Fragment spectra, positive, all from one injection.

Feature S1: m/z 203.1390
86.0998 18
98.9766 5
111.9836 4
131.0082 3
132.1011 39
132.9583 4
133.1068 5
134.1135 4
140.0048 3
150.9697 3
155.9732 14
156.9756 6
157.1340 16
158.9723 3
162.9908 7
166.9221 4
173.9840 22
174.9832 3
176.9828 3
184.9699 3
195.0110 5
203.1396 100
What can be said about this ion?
Ion C9H19N2O3+, likely [M+H]+ of C9H18N2O3; structure open. Retention time: 1.2 min.

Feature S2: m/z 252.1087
87.0435 6 C4H7O2+
111.1214 6
119.0360 6 C5H3N4+
132.9489 5
134.8742 5
136.0622 100 C5H6N5+
137.0542 6
138.0507 5
139.0054 7
149.0078 5
159.0847 5
185.9314 7
185.9957 5
187.1462 5
191.0249 15
192.9491 5
195.0155 6
209.0191 8
209.9304 5
212.9108 5
227.0738 6
252.1091 25 C10H14N5O3+ (precursor)
What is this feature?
Ion C10H14N5O3+, likely [M+H]+ of C10H13N5O3; structure open. Estimated probability 0.88. Retention time: 1.2 min.
Possible structures for C10H13N5O3 [M+H]+ (probability): cordycepin, Nc1ncnc2c1ncn2C1OC(CO)CC1O: 0.07; Oxetanocin A, Nc1ncnc2c1ncn2C1OC(CO)C1CO: 0.04; not listed: 0.89

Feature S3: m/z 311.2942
81.0710 6 C6H9+
83.0865 15 C6H11+
95.0868 12 C7H11+
97.1003 17 C7H13+
109.1018 14 C8H13+
111.1166 8 C8H15+
137.1337 10 C10H17+
149.1301 10
151.1504 11
165.1632 13 C12H21+
177.1644 9
245.2244 10 C18H29+ (C2H10O2 lost)
246.2227 8
247.2426 37 C18H31+ (C2H8O2 lost)
263.2344 29 C18H31O+ (C2H8O lost)
264.2448 11
265.2519 56 C18H33O+ (C2H6O lost)
266.2564 11
267.2599 7
285.2829 7
309.2757 8
311.2945 100 C20H39O2+ (precursor)
Which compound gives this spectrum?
Tentatively the lipid FA 18:1 ethyl ester (C20H38O2, [M+H]+). Estimated probability 0.55. Retention time: 1.0 min.

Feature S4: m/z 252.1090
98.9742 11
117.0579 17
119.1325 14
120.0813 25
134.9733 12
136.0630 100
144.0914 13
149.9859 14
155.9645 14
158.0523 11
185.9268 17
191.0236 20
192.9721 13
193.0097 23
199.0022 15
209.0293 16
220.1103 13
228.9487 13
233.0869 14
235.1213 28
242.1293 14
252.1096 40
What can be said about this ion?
Ion formula C10H14N5O3+; adduct and structure open. A better scan would help confirm this. Much of the strong signal is not assigned to this ion. Retention time: 1.1 min.

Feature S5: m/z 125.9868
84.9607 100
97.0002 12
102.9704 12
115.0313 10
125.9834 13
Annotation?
Likely inorganic or metal-containing ion. Estimated probability 0.80. Retention time: 1.2 min.

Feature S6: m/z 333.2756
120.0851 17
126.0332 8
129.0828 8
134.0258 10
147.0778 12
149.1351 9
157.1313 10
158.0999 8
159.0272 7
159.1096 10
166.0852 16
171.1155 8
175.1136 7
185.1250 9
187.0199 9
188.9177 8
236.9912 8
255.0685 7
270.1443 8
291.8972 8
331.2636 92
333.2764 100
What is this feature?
Ion formula C20H38NaO2+; adduct and structure open. This ion alone may not settle the call. Retention time: 1.3 min.

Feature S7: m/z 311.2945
83.0854 16 C6H11+
85.1005 9 C6H13+
93.0691 9 C7H9+
95.0880 18
97.0665 12 C6H9O+
97.1022 16 C7H13+
109.1005 21 C8H13+
121.1016 23 C9H13+
135.1174 33 C10H15+
139.1135 8
149.1318 11 C11H17+
162.0585 10
165.1614 20
171.1345 8
177.1620 11
228.2057 8
247.2419 48 C18H31+ (C2H8O2 lost)
263.2385 23 C18H31O+ (C2H8O lost)
265.2531 69 C18H33O+ (C2H6O lost)
266.2535 11
309.2731 12
311.2939 100 C20H39O2+ (precursor)
What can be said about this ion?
Likely the lipid FA 18:1 ethyl ester (C20H38O2, [M+H]+). Estimated probability 0.75. Retention time: 1.0 min.

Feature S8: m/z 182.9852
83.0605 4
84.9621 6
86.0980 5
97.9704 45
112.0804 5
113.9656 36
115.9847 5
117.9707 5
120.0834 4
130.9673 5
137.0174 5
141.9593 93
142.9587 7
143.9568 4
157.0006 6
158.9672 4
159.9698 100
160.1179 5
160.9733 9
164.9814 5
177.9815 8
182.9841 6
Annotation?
Likely inorganic or metal-containing ion. Estimated probability 0.80. Retention time: 1.1 min.

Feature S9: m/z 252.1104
84.0453 8 C4H6NO+
97.1027 6 C7H13+
119.0333 7
120.0816 22 C8H10N+
121.0753 6 C7H9N2+
136.0625 100 C5H6N5+
137.0605 16
138.0560 7 C7H8NO2+
146.9051 8
149.0126 11
158.0911 6 C6H12N3O2+ (C4H2N2O lost)
170.9491 7
171.9883 7
172.9899 10
182.0936 8
186.9358 7
200.9753 8
211.0081 8
233.9839 8
244.1400 8
245.9502 8
252.1082 21 C10H14N5O3+ (precursor)
Annotation?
Ion formula probably C10H14N5O3+. Estimated probability 0.68. Retention time: 1.0 min.

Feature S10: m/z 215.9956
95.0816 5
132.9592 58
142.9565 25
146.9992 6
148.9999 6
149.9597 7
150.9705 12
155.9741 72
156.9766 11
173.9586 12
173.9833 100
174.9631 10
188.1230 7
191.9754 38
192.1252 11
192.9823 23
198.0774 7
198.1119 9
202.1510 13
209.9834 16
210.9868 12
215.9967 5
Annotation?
Likely inorganic or metal-containing ion. Estimated probability 0.80. Retention time: 1.0 min.

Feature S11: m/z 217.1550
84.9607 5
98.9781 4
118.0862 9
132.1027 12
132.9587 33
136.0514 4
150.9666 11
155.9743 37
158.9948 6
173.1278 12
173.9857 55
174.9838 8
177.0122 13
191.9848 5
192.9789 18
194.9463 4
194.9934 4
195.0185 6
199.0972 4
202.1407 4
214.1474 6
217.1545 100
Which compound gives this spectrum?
Ion formula C10H21N2O3+; adduct and structure open. A better scan would help confirm this. Much of the strong signal is not assigned to this ion. Retention time: 1.2 min.

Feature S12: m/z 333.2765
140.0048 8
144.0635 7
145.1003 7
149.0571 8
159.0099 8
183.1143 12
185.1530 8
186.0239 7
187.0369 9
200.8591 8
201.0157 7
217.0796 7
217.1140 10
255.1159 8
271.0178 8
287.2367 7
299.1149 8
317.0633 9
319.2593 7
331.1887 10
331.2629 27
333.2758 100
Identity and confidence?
Ion formula probably C22H37O2+. A better scan would help confirm this. Retention time: 1.3 min.

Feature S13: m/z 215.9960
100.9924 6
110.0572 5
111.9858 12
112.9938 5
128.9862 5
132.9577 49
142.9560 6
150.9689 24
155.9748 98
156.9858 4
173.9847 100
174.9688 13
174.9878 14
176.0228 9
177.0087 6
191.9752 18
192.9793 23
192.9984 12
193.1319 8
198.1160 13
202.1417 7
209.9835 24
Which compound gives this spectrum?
Likely inorganic or metal-containing ion. Estimated probability 0.80. Retention time: 1.3 min.

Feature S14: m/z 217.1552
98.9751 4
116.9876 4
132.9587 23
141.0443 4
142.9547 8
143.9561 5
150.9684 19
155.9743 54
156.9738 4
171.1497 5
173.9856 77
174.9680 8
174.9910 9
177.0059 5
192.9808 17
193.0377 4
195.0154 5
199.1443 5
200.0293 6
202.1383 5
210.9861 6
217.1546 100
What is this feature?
Ion formula C10H21N2O3+; adduct and structure open. A better scan would help confirm this. Much of the strong signal is not assigned to this ion. Retention time: 1.1 min.

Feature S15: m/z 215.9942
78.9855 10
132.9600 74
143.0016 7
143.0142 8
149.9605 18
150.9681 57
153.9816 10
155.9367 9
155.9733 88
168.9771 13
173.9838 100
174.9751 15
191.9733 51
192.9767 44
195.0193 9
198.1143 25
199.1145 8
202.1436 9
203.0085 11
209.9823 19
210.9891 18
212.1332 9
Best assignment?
Likely inorganic or metal-containing ion. Estimated probability 0.80. Retention time: 1.2 min.

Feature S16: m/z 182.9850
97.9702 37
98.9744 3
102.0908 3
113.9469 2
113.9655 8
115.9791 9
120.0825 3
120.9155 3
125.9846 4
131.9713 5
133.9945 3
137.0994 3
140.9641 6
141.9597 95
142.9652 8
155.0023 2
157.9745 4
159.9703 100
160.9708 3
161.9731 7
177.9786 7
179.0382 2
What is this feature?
Likely inorganic or metal-containing ion. Estimated probability 0.80. Retention time: 1.0 min.

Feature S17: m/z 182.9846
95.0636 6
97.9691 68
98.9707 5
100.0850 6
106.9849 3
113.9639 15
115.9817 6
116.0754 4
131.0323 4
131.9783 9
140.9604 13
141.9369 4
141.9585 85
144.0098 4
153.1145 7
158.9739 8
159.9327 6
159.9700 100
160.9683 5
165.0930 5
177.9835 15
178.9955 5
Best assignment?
Likely inorganic or metal-containing ion. Estimated probability 0.80. Retention time: 1.0 min.

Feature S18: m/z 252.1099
100.8970 9
112.0870 6 C5H10N3+
118.8759 7
120.0847 16
136.0609 100 C5H6N5+
137.0649 11
152.9919 10
155.9787 13
165.0541 5
168.0134 6
168.9261 10
181.0345 7 C6H5N4O3+ (C4H9N lost)
190.9977 9
194.1274 5
196.0215 5
220.9047 7
222.9883 7
227.9460 10
228.9459 6
229.0293 6
230.9959 6
252.1131 22
Which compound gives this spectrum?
Ion C10H14N5O3+, likely [M+H]+ of C10H13N5O3; structure open. A better scan would help confirm this. Estimated probability 0.75. Retention time: 1.0 min.
Possible structures for C10H13N5O3 [M+H]+ (probability): cordycepin, Nc1ncnc2c1ncn2C1OC(CO)CC1O: 0.21; Oxetanocin A, Nc1ncnc2c1ncn2C1OC(CO)C1CO: 0.05; 5'-deoxyadenosine, CC1OC(n2cnc3c(N)ncnc32)C(O)C1O: 0.03; Nc1ncnc2c1ncn2C1OCC(CO)C1O: 0.03; 5-(6-aminopurin-9-yl)-4-(hydroxymethyl)oxolan-3-ol, Nc1ncnc2c1ncn2C1OCC(O)C1CO: 0.03; not listed: 0.65

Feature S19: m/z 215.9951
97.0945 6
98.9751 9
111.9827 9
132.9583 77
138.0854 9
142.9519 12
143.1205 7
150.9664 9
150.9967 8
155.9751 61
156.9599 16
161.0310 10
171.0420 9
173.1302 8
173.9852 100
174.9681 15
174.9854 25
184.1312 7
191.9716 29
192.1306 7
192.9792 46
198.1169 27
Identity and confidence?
Likely inorganic or metal-containing ion. Estimated probability 0.80. Retention time: 1.0 min.

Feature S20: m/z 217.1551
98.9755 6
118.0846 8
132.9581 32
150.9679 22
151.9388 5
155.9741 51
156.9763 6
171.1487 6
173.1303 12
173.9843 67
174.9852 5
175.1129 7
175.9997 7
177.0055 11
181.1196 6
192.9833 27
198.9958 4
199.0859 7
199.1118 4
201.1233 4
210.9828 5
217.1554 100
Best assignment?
Ion formula C10H21N2O3+; adduct and structure open. A better scan would help confirm this. Much of the strong signal is not assigned to this ion. Retention time: 1.1 min.

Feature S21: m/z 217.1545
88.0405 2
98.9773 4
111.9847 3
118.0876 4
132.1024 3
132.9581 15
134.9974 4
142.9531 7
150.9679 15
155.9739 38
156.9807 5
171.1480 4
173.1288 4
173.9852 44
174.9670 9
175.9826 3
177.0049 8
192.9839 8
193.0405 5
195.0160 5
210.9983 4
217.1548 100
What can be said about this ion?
Ion formula C10H21N2O3+; adduct and structure open. A better scan would help confirm this. Much of the strong signal is not assigned to this ion. Retention time: 1.1 min.

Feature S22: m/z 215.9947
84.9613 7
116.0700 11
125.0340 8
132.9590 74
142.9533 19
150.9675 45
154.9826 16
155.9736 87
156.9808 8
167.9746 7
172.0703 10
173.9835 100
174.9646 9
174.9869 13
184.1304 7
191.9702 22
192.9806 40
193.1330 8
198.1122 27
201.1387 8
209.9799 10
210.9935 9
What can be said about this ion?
Likely inorganic or metal-containing ion. Estimated probability 0.80. Retention time: 1.3 min.

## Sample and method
Organism or sample type: Mus musculus
Instrument: maXis
This injection: treatment: high-fat diet; strain: C57Bl/6; genotype: wild type; health: NASH, obesity, HCC; extract: ethanol-water (9:1); material: feces; method: reverse phase C18, ESI positive, maXis Impact HD; time: 11 months; antibiotics: none
Dataset: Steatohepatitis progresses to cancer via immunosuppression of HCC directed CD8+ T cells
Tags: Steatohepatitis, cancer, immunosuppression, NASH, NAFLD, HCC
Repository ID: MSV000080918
